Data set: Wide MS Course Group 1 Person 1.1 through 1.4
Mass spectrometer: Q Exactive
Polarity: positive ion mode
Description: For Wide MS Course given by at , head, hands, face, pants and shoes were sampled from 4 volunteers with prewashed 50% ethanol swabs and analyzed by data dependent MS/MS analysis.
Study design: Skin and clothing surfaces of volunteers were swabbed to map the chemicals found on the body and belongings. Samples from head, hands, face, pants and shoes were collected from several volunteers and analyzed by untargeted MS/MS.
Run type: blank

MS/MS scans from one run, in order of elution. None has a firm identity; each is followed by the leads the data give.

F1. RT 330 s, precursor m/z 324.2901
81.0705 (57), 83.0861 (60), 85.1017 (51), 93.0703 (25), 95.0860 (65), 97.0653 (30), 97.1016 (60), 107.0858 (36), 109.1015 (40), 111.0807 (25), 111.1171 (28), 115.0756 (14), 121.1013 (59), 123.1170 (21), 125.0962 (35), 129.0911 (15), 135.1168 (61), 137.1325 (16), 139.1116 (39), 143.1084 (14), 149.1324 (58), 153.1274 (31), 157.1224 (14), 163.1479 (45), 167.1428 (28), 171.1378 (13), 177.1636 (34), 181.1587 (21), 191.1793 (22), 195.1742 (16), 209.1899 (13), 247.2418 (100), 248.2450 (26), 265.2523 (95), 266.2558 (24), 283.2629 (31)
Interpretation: The ion is C20H38NO2+.
Fragment ions: 81.0705 = C6H9+; 83.0861 = C6H11+; 85.1017 = C6H13+; 93.0703 = C7H9+; 95.0860 = C7H11+; 97.0653 = C6H9O+; 97.1016 = C7H13+; 107.0858 = C8H11+; 109.1015 = C8H13+; 111.0807 = C7H11O+; 111.1171 = C8H15+; 115.0756 = C6H11O2+; 121.1013 = C9H13+; 123.1170 = C9H15+; 125.0962 = C8H13O+ (loss of C12H25NO); 129.0911 = C7H13O2+ (loss of C13H25N); 135.1168 = C10H15+ (loss of C10H23NO2); 137.1325 = C10H17+ (loss of C10H21NO2); 139.1116 = C9H15O+ (loss of C11H23NO); 149.1324 = C11H17+ (loss of C9H21NO2); 153.1274 = C10H17O+ (loss of C10H21NO); 157.1224 = C9H17O2+ (loss of C11H21N); 163.1479 = C12H19+ (loss of C8H19NO2); 167.1428 = C11H19O+ (loss of C9H19NO); 171.1378 = C10H19O2+ (loss of C10H19N); 177.1636 = C13H21+ (loss of C7H17NO2); 181.1587 = C12H21O+ (loss of C8H17NO); 191.1793 = C14H23+ (loss of C6H15NO2); 195.1742 = C13H23O+ (loss of C7H15NO); 209.1899 = C14H25O+ (loss of C6H13NO)

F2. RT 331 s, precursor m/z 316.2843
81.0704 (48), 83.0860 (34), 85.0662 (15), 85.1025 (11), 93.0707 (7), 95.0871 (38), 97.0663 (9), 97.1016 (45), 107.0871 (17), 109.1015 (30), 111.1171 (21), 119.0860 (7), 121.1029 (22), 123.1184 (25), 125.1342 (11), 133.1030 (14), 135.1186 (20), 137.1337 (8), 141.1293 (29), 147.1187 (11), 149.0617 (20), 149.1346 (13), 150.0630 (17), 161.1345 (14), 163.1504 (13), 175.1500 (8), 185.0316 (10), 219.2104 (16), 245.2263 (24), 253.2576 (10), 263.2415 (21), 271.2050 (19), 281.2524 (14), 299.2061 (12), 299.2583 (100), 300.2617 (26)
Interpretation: The ion is C18H38NO3+. Another ion of the same compound would help confirm this. Some main peaks are unassigned, so the spectrum may be mixed.

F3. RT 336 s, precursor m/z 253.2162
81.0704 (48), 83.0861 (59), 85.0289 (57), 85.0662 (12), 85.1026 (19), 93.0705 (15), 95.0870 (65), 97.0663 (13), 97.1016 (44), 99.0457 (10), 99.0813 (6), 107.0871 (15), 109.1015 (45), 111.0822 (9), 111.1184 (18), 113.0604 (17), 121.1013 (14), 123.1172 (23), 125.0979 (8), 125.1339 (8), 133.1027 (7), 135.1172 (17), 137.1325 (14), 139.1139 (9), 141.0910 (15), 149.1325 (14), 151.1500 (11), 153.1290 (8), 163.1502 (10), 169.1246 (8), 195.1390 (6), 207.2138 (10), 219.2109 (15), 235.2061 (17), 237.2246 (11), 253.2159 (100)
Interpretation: The ion is C16H29O2+.
Fragment ions: 81.0704 = C6H9+ (loss of C10H20O2); 83.0861 = C6H11+ (loss of C10H18O2); 85.0289 = C4H5O2+ (loss of C12H24); 93.0705 = C7H9+ (loss of C9H20O2); 97.1016 = C7H13+ (loss of C9H16O2); 99.0813 = C6H11O+ (loss of C10H18O); 109.1015 = C8H13+ (loss of C8H16O2); 113.0604 = C6H9O2+ (loss of C10H20); 121.1013 = C9H13+ (loss of C7H16O2); 123.1172 = C9H15+ (loss of C7H14O2); 135.1172 = C10H15+ (loss of C6H14O2); 137.1325 = C10H17+ (loss of C6H12O2); 141.0910 = C8H13O2+ (loss of C8H16); 149.1325 = C11H17+ (loss of C5H12O2); 195.1390 = C12H19O2+ (loss of C4H10); 235.2061 = C16H27O+ (loss of H2O); 253.2159 = precursor

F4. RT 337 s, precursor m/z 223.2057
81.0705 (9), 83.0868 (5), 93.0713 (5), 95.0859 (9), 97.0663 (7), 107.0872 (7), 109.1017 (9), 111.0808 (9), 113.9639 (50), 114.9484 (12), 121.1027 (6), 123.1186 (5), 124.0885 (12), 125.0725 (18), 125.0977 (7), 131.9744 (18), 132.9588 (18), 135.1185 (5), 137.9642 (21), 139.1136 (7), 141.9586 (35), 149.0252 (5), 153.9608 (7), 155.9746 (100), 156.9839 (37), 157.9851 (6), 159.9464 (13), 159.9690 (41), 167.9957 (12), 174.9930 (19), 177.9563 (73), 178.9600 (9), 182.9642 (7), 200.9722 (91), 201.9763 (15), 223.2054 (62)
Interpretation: Ion C15H27O+, likely [M+H]+ of C15H26O; structure open. Some main peaks are unassigned, so the spectrum may be mixed.

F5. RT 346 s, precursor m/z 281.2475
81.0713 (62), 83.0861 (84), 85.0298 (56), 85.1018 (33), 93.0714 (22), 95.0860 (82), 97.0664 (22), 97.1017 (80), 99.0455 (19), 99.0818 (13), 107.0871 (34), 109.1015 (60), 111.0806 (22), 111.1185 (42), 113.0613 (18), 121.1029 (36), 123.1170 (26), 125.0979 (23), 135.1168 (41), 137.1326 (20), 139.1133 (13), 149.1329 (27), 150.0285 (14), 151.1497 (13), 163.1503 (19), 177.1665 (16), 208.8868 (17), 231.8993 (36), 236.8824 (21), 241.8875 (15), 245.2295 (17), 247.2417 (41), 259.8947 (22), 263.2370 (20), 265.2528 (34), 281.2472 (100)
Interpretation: The ion is C18H33O2+.

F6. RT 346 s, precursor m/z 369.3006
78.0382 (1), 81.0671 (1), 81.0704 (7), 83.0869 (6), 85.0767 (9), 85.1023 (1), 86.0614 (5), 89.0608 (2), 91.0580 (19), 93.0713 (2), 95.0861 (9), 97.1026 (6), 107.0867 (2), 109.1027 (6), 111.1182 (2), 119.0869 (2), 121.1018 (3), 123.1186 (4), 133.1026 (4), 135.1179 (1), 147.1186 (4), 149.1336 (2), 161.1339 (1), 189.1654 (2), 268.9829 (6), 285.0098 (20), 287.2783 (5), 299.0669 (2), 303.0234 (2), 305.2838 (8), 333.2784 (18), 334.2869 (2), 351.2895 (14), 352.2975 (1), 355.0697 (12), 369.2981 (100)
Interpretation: By mass alone: 121.1018 C9H13+, 95.0861 C7H11+, 85.0767 C4H9N2+, 81.0704 C6H9+.

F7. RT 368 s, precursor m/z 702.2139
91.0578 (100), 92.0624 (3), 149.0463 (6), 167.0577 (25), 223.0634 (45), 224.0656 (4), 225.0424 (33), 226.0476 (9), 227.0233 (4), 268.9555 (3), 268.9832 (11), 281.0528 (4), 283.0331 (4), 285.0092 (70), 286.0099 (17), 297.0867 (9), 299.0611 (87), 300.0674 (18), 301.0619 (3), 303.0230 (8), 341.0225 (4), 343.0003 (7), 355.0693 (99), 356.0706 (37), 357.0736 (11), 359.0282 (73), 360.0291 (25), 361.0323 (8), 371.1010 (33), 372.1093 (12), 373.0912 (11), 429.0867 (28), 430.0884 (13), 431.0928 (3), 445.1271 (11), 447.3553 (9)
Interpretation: Reads as siloxane background ion.

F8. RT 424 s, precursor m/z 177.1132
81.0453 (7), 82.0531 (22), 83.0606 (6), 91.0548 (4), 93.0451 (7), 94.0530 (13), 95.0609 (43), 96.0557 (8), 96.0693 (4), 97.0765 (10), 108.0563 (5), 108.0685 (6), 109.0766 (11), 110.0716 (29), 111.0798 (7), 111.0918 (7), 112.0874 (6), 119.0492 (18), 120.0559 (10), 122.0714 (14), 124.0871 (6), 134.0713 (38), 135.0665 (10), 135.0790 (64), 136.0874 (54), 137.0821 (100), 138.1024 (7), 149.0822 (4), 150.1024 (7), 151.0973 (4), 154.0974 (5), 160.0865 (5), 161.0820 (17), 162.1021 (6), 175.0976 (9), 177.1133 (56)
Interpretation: The ion is C9H13N4+. A better scan would help confirm this.
Fragment ions: 81.0453 = C4H5N2+ (loss of C5H8N2); 83.0606 = C4H7N2+ (loss of C5H6N2); 91.0548 = C7H7+ (loss of C2H6N4); 93.0451 = C5H5N2+ (loss of C4H8N2); 94.0530 = C5H6N2+•; 95.0609 = C5H7N2+ (loss of C4H6N2); 96.0557 = C4H6N3+ (loss of C5H7N); 97.0765 = C5H9N2+ (loss of C4H4N2); 108.0563 = C5H6N3+ (loss of C4H7N); 109.0766 = C6H9N2+ (loss of C3H4N2); 110.0716 = C5H8N3+ (loss of C4H5N); 111.0918 = C6H11N2+ (loss of C3H2N2); 112.0874 = C5H10N3+ (loss of C4H3N); 119.0492 = C6H5N3+•; 120.0559 = C6H6N3+ (loss of C3H7N); 122.0714 = C6H8N3+ (loss of C3H5N); 124.0871 = C6H10N3+ (loss of C3H3N); 134.0713 = C7H8N3+ (loss of C2H5N); 135.0665 = C6H7N4+ (loss of C3H6); 135.0790 = C7H9N3+•; 136.0874 = C7H10N3+ (loss of C2H3N); 137.0821 = C6H9N4+ (loss of C3H4); 138.1024 = C7H12N3+ (loss of C2HN); 149.0822 = C7H9N4+ (loss of C2H4); 150.1024 = C8H12N3+ (loss of HCN); 151.0973 = C7H11N4+ (loss of C2H2); 160.0865 = C9H10N3+ (loss of NH3); 161.0820 = C8H9N4+ (loss of CH4); 177.1133 = precursor

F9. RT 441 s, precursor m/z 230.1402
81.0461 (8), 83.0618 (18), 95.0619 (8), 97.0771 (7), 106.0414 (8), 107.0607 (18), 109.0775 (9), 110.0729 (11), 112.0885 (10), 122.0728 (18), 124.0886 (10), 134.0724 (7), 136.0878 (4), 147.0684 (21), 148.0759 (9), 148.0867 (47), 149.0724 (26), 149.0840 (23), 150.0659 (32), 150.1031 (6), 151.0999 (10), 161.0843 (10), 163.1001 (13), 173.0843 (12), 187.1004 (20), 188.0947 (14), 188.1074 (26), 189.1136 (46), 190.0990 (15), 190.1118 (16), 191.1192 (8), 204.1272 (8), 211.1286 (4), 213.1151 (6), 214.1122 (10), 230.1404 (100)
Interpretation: Tentative composition C12H16N5+. Another ion of the same compound would help confirm this.

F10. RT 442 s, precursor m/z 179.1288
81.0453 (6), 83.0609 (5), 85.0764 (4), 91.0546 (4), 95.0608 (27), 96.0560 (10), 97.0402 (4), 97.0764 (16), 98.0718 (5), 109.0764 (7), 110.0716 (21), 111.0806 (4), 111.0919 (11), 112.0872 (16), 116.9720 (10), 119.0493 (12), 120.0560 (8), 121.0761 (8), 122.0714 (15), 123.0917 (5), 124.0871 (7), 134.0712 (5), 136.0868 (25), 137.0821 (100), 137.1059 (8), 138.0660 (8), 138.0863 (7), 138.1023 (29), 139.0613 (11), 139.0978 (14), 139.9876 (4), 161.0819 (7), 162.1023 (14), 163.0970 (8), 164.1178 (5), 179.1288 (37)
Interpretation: The ion is C9H15N4+. A better scan would help confirm this.
Fragment ions: 81.0453 = C4H5N2+ (loss of C5H10N2); 83.0609 = C4H7N2+ (loss of C5H8N2); 85.0764 = C4H9N2+ (loss of C5H6N2); 95.0608 = C5H7N2+ (loss of C4H8N2); 96.0560 = C4H6N3+ (loss of C5H9N); 97.0764 = C5H9N2+ (loss of C4H6N2); 98.0718 = C4H8N3+ (loss of C5H7N); 109.0764 = C6H9N2+ (loss of C3H6N2); 110.0716 = C5H8N3+ (loss of C4H7N); 111.0919 = C6H11N2+ (loss of C3H4N2); 112.0872 = C5H10N3+ (loss of C4H5N); 120.0560 = C6H6N3+ (loss of C3H9N); 121.0761 = C7H9N2+ (loss of C2H6N2); 122.0714 = C6H8N3+ (loss of C3H7N); 123.0917 = C7H11N2+ (loss of C2H4N2); 124.0871 = C6H10N3+ (loss of C3H5N); 134.0712 = C7H8N3+ (loss of C2H7N); 136.0868 = C7H10N3+ (loss of C2H5N); 137.0821 = C6H9N4+ (loss of C3H6); 138.1023 = C7H12N3+ (loss of C2H3N); 139.0978 = C6H11N4+ (loss of C3H4); 162.1023 = C9H12N3+ (loss of NH3); 179.1288 = precursor

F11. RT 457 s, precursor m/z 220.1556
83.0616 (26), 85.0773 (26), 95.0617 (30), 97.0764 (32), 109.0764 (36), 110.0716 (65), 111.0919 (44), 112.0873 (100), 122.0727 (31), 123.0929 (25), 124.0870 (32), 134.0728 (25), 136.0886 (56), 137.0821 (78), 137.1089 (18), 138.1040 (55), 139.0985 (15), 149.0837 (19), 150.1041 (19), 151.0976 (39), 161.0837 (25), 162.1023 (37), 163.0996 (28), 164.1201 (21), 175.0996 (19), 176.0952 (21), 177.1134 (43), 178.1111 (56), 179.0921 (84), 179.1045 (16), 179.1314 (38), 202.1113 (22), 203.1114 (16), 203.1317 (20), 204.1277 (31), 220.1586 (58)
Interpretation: Precursor loses C2H7N to 175.0996, C3H9N to 161.0837. By mass alone: 139.0985 C6H11N4+, 124.0870 C6H10N3+, 112.0873 C5H10N3+, 111.0919 C6H11N2+, 110.0716 C5H8N3+, 109.0764 C6H9N2+, 97.0764 C5H9N2+. Commonly read as 110.0716 (histidine immonium), though other structures fit.

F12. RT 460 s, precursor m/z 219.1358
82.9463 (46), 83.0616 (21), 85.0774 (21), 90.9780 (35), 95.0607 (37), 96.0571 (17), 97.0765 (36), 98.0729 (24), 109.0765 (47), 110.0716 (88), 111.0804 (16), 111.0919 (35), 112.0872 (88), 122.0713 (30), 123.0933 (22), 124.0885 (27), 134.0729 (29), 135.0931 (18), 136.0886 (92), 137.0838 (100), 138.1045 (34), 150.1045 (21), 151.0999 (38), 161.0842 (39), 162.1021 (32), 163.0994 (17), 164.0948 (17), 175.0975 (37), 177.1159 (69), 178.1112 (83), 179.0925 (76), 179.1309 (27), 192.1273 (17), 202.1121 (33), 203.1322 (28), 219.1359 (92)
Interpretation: Tentative composition C10H15N6+. Another ion of the same compound would help confirm this. Some main peaks are unassigned, so the spectrum may be mixed.

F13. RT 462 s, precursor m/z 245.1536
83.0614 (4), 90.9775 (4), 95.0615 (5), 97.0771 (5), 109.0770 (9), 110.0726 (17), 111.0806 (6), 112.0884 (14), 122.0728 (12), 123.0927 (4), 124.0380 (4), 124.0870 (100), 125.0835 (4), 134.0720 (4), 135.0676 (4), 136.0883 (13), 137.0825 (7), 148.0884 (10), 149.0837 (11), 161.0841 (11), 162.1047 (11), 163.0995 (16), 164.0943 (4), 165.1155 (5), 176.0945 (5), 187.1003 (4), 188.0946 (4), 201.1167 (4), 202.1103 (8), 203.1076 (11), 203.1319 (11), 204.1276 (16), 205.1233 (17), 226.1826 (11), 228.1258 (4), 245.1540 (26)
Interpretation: Tentative composition C16H21O2+. Another ion of the same compound would help confirm this.

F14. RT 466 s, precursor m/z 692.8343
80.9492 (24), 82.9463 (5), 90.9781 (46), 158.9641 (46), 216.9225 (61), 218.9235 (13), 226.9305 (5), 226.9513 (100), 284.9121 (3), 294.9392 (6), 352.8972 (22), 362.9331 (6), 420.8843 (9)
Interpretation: Reads as inorganic or metal-containing ion.

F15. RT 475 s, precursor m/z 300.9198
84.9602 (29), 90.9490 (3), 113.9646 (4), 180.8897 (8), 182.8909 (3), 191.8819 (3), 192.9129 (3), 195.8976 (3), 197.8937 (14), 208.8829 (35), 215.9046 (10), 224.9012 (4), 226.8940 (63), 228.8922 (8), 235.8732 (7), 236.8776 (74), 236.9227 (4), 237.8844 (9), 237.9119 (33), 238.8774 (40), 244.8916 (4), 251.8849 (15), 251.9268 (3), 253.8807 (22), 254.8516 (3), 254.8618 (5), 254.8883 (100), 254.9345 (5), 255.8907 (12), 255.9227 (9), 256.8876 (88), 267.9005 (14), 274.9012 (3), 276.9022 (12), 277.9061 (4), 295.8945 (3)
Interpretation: Reads as inorganic or metal-containing ion.

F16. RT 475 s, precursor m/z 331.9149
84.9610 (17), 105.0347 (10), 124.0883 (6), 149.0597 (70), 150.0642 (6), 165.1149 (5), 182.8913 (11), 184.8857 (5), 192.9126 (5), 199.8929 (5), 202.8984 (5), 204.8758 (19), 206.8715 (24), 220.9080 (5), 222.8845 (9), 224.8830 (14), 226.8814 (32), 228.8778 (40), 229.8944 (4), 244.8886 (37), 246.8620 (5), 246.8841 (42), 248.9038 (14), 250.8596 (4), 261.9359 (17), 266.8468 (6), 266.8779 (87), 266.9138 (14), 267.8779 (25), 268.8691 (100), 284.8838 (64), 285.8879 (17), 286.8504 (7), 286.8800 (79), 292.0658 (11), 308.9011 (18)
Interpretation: Reads as inorganic or metal-containing ion.

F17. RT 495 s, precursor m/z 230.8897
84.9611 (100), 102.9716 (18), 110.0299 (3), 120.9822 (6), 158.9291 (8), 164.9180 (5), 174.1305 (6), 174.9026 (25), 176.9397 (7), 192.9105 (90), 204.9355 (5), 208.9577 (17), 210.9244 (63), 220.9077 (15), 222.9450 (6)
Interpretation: Reads as inorganic or metal-containing ion.

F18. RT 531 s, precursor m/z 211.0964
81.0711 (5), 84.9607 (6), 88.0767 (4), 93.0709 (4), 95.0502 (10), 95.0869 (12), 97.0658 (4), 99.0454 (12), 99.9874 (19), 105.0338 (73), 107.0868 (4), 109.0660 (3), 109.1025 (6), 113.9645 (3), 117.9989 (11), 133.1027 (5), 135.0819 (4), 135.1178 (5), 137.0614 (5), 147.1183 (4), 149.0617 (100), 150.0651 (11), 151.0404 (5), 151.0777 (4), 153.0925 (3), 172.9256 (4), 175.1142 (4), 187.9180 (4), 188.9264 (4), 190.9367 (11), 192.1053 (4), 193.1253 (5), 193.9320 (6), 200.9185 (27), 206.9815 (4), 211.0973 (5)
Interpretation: Ion C11H15O4+, likely [M+H]+ of C11H14O4; structure open. Some main peaks are unassigned, so the spectrum may be mixed.
